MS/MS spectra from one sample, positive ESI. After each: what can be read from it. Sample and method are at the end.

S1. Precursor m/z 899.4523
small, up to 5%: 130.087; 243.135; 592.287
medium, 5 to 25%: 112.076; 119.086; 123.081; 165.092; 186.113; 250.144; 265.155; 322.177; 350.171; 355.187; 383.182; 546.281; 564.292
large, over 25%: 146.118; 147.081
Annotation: Small ions: 165.092 C10H13O2+, 146.118 C7H16NO2+, 123.081 C8H11O+, 119.086 C9H11+, 112.076 C6H10NO+. No confident formula. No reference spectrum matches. RT 4.6 min.

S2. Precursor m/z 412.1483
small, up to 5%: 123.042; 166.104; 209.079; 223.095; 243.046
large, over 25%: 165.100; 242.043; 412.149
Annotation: Formula candidates: C19H23N3NaO6+ 0.29. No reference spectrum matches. RT 4.6 min.

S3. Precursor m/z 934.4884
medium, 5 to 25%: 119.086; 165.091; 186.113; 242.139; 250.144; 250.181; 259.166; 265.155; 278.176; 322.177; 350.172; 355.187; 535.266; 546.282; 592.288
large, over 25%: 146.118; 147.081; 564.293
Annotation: Small ions: 146.118 C7H16NO2+, 119.086 C9H11+. No confident formula. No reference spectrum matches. RT 4.6 min.

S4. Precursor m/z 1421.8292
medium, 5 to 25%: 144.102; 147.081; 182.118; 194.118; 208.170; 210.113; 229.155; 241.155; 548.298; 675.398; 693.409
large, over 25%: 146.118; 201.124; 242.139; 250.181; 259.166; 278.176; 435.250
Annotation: Small ions: 146.118 C7H16NO2+, 144.102 C7H14NO2+. No confident formula. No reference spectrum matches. RT 4.6 min.

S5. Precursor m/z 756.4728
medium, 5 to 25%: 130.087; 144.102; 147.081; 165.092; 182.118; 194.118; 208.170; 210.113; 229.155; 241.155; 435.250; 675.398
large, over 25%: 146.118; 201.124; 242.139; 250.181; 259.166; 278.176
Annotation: Small ions: 146.118 C7H16NO2+, 144.102 C7H14NO2+, 130.087 C6H12NO2+. No confident formula. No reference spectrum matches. RT 4.7 min.

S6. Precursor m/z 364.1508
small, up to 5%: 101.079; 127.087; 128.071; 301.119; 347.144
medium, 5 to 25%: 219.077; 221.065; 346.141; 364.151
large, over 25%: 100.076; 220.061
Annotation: Tentative composition C17H22N3O6+. RT 4.7 min.
Peaks: 364.151 = C17H22N3O6+ precursor; 346.141 = C17H20N3O5+ (loss of H2O); 220.061 = C11H10NO4+; 219.077 = C11H11N2O3+; 100.076 = C5H10NO+

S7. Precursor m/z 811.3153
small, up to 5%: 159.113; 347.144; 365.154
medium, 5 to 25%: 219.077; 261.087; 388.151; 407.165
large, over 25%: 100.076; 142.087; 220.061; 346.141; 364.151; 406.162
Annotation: C38H47N6O14+; most likely C19H23N3O7 as [2M+H]+. No structure assigned. Likely class: Carboxylic acids and derivatives. This ion alone may not settle the call. RT 4.7 min.
Peaks: 406.162 = C19H24N3O7+; 388.151 = C19H22N3O6+; 364.151 = C17H22N3O6+; 346.141 = C17H20N3O5+; 219.077 = C11H11N2O3+; 142.087 = C7H12NO2+; 100.076 = C5H10NO+

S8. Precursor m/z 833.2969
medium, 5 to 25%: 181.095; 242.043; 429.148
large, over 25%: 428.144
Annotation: C38H46N6NaO14+; most likely C19H23N3O7 as [2M+Na]+. No structure assigned. This ion alone may not settle the call. RT 4.7 min.
Peaks: 181.095 = C7H14N2NaO2+

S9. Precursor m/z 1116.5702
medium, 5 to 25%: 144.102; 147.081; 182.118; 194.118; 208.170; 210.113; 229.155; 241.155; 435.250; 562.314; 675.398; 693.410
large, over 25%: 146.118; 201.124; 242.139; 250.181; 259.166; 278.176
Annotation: Small ions: 146.118 C7H16NO2+, 144.102 C7H14NO2+. No confident formula. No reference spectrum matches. RT 4.7 min.

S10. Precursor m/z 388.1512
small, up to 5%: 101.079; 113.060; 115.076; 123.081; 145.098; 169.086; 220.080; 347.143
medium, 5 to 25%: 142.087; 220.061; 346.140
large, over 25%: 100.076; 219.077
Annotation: Tentative composition C19H22N3O6+. This ion alone may not settle the call. RT 4.7 min.
Peaks: 346.140 = C17H20N3O5+ (loss of C2H2O); 220.061 = C11H10NO4+; 219.077 = C11H11N2O3+; 142.087 = C7H12NO2+; 100.076 = C5H10NO+

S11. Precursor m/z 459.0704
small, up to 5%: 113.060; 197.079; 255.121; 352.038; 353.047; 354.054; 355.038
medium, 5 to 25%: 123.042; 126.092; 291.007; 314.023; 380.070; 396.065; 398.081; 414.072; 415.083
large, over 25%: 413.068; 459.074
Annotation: Tentative composition C25H15O9+. RT 4.7 min.
Peaks: 459.074 = C25H15O9+ precursor; 415.083 = C24H15O7+ (loss of CO2); 413.068 = C24H13O7+ (loss of CH2O2)

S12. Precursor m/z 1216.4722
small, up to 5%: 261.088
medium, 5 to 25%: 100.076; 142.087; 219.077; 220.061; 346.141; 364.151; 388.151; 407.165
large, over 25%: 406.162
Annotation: Small ions: 142.087 C7H12NO2+, 100.076 C5H10NO+. No confident formula. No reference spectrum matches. RT 4.7 min.

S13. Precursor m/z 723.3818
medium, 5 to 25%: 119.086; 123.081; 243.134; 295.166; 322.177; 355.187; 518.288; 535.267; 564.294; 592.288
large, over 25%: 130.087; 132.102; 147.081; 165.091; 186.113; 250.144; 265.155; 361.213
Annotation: Small ions: 132.102 C6H14NO2+, 130.087 C6H12NO2+, 123.081 C8H11O+, 119.086 C9H11+. No confident formula. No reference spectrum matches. RT 4.7 min.

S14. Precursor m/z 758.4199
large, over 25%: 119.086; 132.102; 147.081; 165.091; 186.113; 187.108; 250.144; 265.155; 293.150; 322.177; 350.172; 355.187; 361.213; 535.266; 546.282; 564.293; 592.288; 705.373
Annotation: Small ions: 132.102 C6H14NO2+, 119.086 C9H11+. No confident formula. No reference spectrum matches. RT 4.8 min.

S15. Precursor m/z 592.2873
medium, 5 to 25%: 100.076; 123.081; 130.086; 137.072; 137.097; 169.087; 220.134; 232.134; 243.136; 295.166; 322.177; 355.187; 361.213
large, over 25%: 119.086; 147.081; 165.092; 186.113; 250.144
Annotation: Small ions: 169.087 C9H13O3+, 137.097 C9H13O+, 130.086 C6H12NO2+, 123.081 C8H11O+, 119.086 C9H11+, 100.076 C5H10NO+. Formula candidates: C27H47NO11P+ 0.30. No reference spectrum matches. RT 4.8 min.

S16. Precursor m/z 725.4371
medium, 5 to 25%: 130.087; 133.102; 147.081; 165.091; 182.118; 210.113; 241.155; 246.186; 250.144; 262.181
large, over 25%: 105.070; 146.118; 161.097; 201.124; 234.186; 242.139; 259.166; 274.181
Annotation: Small ions: 146.118 C7H16NO2+, 133.102 C10H13+, 130.087 C6H12NO2+, 105.070 C8H9+. Formula candidates: C41H61N2O9+ 0.08. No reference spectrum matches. RT 4.8 min.

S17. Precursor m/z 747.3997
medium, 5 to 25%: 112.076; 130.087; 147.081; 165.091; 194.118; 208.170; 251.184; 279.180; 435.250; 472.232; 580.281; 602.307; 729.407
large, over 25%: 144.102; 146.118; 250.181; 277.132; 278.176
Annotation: Small ions: 146.118 C7H16NO2+, 144.102 C7H14NO2+, 130.087 C6H12NO2+, 112.076 C6H10NO+. No confident formula. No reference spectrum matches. RT 4.8 min.

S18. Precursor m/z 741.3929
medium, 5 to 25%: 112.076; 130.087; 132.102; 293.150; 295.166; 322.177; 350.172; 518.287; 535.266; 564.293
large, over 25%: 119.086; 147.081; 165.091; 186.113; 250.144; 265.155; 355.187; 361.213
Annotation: Small ions: 132.102 C6H14NO2+, 130.087 C6H12NO2+, 119.086 C9H11+, 112.076 C6H10NO+. No confident formula. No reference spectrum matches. RT 4.8 min.

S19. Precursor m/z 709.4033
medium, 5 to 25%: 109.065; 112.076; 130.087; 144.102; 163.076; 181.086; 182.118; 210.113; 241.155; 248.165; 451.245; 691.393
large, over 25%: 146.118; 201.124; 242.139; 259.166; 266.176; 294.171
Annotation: Losses from the precursor: H2O to 691.393. Small ions: 146.118 C7H16NO2+, 144.102 C7H14NO2+, 130.087 C6H12NO2+, 112.076 C6H10NO+, 109.065 C7H9O+. No confident formula. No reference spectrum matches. RT 4.8 min.

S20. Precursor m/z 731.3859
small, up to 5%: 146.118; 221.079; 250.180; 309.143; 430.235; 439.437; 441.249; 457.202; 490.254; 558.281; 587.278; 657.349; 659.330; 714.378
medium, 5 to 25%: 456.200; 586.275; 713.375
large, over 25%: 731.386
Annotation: Losses from the precursor: H2O to 713.375. Formula candidates: C40H56N2NaO9+ 0.59. Top candidate: [M+Na]+ of C40H56N2O9. Assuming C40H56N2NaO9+: main product ions: 713.375 C40H54N2NaO8+, 657.349 C37H50N2NaO7+, 586.275 C33H41NNaO7+, 558.281 C32H41NNaO6+, 441.249 C23H37O8+, 430.235 C26H33NNaO3+, 250.180 C15H24NO2+, 221.079 C10H14NaO4+, 146.118 C7H16NO2+. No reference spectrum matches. RT 4.9 min.

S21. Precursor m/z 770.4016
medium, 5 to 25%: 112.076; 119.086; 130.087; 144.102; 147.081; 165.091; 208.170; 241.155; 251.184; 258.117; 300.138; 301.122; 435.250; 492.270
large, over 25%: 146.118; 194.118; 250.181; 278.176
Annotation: Small ions: 146.118 C7H16NO2+, 144.102 C7H14NO2+, 130.087 C6H12NO2+, 119.086 C9H11+, 112.076 C6H10NO+. No confident formula. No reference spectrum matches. RT 4.9 min.

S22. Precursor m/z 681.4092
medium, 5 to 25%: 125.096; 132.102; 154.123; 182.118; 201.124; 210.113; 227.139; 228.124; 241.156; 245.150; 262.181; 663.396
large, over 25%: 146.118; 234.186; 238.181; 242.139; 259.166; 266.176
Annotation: Losses from the precursor: H2O to 663.396. Small ions: 154.123 C9H16NO+, 146.118 C7H16NO2+, 132.102 C6H14NO2+, 125.096 C8H13O+. Formula candidates: C39H57N2O8+ 0.13. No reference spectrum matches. RT 4.9 min.

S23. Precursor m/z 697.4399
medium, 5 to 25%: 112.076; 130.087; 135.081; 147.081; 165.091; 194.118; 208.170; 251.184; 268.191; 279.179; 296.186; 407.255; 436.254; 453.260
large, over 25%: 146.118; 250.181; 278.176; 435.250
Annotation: Small ions: 146.118 C7H16NO2+, 135.081 C9H11O+, 130.087 C6H12NO2+, 112.076 C6H10NO+. No confident formula. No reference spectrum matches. RT 5.0 min.

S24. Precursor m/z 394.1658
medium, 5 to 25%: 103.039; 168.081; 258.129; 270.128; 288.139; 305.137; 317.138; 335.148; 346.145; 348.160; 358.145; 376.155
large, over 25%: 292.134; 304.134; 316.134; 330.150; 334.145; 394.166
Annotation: C23H24NO5+; most likely C23H23NO5 as [M+H]+. No structure assigned. RT 5.1 min.
Peaks: 394.166 = C23H24NO5+ precursor; 376.155 = C23H22NO4+ (loss of H2O); 358.145 = C23H20NO3+ (loss of 2 H2O); 348.160 = C22H22NO3+ (loss of CH2O2); 346.145 = C22H20NO3+ (loss of CH4O2); 334.145 = C21H20NO3+ (loss of C2H4O2); 330.150 = C22H20NO2+ (loss of CH2O2 + H2O); 316.134 = C21H18NO2+ (loss of C2H6O3); 304.134 = C20H18NO2+ (loss of C3H6O3); 292.134 = C19H18NO2+; 288.139 = C20H18NO+; 270.128 = C20H16N+; 258.129 = C19H16N+; 168.081 = C12H10N+; 103.039 = C4H7O3+

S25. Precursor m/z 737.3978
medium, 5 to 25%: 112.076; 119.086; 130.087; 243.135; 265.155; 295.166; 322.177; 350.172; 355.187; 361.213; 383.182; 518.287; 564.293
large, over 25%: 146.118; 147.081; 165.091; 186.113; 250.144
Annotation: Small ions: 146.118 C7H16NO2+, 130.087 C6H12NO2+, 119.086 C9H11+, 112.076 C6H10NO+. No confident formula. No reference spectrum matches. RT 5.2 min.

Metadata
Species: Streptomyces sp.
Acquired on: Q Exactive
Preparation in this study: Strains grown 14 days at 28 C on solid ISP-2 in 96-deep-well plates, extracted with methanol by sonication, dried, redissolved in 50% methanol. Kinetex C18 UHPLC, Q Exactive, positive mode DDA.
Run details: material: culture extract; medium: ISP-2 agar; time: 14 days; extract: methanol; method: C18 reversed phase, positive mode DDA, Q Exactive
Project: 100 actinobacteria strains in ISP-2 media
Keywords: Streptomyces, Natural Products, Actinobacteria
